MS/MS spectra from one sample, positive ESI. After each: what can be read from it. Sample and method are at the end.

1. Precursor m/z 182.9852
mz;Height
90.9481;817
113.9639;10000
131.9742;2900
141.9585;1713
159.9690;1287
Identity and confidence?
Reads as inorganic or metal-containing ion. Retention 13.2 min.

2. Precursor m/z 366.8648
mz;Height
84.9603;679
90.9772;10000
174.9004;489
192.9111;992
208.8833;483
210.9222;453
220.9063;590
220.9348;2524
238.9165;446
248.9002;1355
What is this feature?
Reads as inorganic or metal-containing ion. Retention 13.2 min.

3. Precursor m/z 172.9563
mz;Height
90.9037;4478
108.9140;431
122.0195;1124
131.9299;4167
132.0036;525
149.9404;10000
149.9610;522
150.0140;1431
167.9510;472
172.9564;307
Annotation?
Reads as inorganic or metal-containing ion. Retention 13.2 min.

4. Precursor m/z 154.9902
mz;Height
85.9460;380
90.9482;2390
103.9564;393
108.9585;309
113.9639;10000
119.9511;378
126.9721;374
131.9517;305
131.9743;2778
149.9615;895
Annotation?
Reads as inorganic or metal-containing ion. Retention 13.2 min.

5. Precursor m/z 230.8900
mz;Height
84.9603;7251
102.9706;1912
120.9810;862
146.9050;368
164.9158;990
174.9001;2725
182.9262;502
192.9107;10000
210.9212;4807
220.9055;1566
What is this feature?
Reads as inorganic or metal-containing ion. Retention 13.3 min.

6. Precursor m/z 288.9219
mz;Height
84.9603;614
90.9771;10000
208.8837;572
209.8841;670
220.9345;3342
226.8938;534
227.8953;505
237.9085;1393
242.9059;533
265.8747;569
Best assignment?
Reads as inorganic or metal-containing ion. Retention 13.3 min.

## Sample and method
Source given for the study: environmental samples
MS platform: Q Exactive
Preparation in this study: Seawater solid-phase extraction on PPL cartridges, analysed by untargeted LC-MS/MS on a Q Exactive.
Extract: PPL solid-phase extraction
Material: coastal sea water DOM
Data set: Coastla Survey from Algoa Bay South Africa
